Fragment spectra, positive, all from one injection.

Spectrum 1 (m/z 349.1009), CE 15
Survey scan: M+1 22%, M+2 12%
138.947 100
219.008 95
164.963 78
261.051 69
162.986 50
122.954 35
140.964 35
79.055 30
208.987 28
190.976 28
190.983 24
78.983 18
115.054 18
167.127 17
Unknown. It comes off at 23.7 min.

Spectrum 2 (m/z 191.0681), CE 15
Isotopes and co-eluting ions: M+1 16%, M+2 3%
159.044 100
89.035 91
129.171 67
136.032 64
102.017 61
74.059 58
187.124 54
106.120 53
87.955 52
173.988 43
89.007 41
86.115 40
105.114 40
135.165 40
Unknown. It comes off at 23.4 min.

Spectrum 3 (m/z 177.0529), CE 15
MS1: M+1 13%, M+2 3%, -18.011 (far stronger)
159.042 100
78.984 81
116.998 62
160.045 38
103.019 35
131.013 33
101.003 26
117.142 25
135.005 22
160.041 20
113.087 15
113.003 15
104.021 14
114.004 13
Neutral losses: H2O to 159.042, C3H6 to 135.005. It comes off at 23.1 min.

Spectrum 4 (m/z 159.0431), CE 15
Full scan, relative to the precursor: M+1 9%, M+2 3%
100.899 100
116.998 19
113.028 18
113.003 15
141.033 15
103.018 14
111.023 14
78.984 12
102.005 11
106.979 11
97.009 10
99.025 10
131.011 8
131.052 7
Neutral losses: H2O to 141.033. It comes off at 22.8 min.

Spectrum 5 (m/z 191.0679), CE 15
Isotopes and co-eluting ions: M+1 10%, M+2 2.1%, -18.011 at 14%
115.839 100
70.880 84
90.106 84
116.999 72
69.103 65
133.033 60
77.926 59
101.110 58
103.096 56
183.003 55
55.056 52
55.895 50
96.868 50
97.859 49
Unassigned. It comes off at 24.0 min.

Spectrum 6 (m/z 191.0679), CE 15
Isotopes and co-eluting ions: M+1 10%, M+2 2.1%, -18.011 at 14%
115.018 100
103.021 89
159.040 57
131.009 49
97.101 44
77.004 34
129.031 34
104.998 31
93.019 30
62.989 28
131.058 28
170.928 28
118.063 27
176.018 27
Neutral losses: CH4O to 159.040. It comes off at 24.0 min.

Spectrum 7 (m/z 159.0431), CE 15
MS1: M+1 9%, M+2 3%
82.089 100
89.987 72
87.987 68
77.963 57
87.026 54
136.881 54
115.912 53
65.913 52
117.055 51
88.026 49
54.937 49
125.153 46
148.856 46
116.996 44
Neutral losses: C3H6 to 116.996. It comes off at 22.8 min.

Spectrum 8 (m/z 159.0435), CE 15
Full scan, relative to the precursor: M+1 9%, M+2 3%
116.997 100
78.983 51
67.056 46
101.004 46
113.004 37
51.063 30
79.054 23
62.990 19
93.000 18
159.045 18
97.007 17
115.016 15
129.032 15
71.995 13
Neutral losses: CH2O to 129.032, C3H6 to 116.997. It comes off at 23.3 min.

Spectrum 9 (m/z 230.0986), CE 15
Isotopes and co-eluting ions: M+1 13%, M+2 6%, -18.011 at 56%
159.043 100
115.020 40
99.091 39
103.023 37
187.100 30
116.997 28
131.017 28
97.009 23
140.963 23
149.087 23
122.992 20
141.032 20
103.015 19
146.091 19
Unknown. It comes off at 23.5 min.

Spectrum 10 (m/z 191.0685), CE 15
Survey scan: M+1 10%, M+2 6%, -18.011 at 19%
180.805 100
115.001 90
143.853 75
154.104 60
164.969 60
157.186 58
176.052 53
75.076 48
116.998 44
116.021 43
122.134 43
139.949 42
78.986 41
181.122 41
No confident match or formula. It comes off at 22.9 min.

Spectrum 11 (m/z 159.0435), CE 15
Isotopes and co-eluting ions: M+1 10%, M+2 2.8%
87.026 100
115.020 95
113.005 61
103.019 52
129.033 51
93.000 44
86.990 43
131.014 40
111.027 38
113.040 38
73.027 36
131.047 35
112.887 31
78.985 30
Neutral losses: CO to 131.047, CH2O to 129.033. It comes off at 23.5 min.

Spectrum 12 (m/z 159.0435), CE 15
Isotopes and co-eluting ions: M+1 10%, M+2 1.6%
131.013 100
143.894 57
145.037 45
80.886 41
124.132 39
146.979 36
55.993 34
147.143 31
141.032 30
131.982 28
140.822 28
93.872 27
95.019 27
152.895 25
Neutral losses: H2O to 141.032, C2H4 to 131.013. It comes off at 23.8 min.

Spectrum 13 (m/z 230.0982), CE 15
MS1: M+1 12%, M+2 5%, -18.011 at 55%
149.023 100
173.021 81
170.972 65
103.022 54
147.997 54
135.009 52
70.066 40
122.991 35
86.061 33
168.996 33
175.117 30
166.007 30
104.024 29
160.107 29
No annotation. It comes off at 23.3 min.

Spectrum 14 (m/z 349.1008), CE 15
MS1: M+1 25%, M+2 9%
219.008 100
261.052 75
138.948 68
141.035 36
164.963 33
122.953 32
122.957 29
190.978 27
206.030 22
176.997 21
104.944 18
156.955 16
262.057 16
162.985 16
Unassigned. It comes off at 23.2 min.

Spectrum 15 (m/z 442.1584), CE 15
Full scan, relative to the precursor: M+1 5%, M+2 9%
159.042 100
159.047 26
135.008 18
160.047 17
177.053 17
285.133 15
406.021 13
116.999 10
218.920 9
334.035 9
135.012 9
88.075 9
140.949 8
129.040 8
Unknown. It comes off at 23.3 min.

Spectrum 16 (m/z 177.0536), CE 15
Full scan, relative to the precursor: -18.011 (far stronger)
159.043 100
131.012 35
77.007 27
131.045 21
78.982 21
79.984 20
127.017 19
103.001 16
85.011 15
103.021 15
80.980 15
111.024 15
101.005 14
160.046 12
Neutral losses: H2O to 159.043, C2H6O to 131.012. Formula candidates: C10H9O3+ (32% of fragment height). Top candidate: [M+H]+ of C10H8O3. It comes off at 23.7 min.

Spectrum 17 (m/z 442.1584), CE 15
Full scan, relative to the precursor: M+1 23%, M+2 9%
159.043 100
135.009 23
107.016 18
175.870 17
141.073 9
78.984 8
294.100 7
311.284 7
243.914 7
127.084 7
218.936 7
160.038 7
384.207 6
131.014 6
Formula candidates: C21H29KN3O3S+ (74% of fragment height). Top candidate: [M+K]+ of C21H29N3O3S. If C21H29KN3O3S+: peaks explained: 159.043 C10H7O2+, 141.073 C8H13S+, 127.084 C6H11N2O+, 107.016 C3H7O2S+, 78.984 CH3O2S+. It comes off at 23.0 min.

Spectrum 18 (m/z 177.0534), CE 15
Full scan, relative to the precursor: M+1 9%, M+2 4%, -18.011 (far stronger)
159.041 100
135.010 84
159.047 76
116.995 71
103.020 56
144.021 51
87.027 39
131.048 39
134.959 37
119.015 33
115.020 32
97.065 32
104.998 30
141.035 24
Neutral losses: H2O to 159.041, CH2O2 to 131.048. It comes off at 23.5 min.

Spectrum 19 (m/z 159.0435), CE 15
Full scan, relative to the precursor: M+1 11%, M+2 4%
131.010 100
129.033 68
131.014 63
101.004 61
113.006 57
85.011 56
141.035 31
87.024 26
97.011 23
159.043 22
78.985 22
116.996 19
Neutral losses: CH2O to 129.033, C3H6 to 116.996. Formula candidates: C10H7O2+ (43% of fragment height). It comes off at 23.2 min.

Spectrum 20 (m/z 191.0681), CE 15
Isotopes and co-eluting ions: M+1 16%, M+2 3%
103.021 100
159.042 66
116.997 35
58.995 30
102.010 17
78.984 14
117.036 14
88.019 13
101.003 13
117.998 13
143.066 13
Neutral losses: CH4O to 159.042, CH4S to 143.066. It comes off at 23.4 min.

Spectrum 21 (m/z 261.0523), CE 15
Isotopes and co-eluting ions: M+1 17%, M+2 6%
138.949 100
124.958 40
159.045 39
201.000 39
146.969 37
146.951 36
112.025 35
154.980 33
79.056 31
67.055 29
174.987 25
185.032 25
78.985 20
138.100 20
Not annotated. It comes off at 23.1 min.

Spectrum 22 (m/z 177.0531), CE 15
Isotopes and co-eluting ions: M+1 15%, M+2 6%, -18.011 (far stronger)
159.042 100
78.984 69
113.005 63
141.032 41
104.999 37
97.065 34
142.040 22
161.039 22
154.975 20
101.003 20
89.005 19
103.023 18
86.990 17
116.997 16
Neutral losses: H2O to 159.042, 2 H2O to 141.032. It comes off at 22.9 min.

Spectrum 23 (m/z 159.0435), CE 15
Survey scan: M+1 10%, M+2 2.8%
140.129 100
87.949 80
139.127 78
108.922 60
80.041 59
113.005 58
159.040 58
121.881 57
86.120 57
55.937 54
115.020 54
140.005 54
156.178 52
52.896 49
Unknown. It comes off at 23.5 min.

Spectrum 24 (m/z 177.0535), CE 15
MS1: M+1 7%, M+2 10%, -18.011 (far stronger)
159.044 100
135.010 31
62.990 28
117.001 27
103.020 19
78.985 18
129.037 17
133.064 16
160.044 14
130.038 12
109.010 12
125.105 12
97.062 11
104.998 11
Neutral losses: H2O to 159.044, CO2 to 133.064. It comes off at 23.8 min.

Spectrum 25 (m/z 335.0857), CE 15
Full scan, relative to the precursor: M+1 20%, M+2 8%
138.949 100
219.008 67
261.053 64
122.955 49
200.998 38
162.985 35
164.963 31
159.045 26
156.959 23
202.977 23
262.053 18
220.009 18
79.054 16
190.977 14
No confident match or formula. It comes off at 23.5 min.

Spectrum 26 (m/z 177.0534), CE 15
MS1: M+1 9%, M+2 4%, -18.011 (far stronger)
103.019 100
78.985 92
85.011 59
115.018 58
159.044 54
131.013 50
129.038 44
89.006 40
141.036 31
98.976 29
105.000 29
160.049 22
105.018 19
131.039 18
Neutral losses: H2O to 159.044, C2H6O to 131.013. It comes off at 23.5 min.

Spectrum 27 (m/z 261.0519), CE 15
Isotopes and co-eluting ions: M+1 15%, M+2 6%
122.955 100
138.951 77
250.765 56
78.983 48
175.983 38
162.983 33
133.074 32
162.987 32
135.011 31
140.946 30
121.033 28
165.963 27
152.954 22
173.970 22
No annotation. It comes off at 22.9 min.

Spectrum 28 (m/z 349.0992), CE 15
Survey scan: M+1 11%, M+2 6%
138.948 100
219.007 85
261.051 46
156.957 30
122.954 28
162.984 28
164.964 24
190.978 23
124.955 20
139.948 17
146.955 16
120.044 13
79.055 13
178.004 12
Not annotated. It comes off at 23.4 min.

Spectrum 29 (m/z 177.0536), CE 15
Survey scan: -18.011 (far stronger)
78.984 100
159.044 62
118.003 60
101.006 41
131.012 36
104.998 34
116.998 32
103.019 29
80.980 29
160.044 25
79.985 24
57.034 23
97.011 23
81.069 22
Neutral losses: H2O to 159.044, C2H6O to 131.012. It comes off at 23.6 min.

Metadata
Mass spectrometer: Waters SYNAPT G2-S
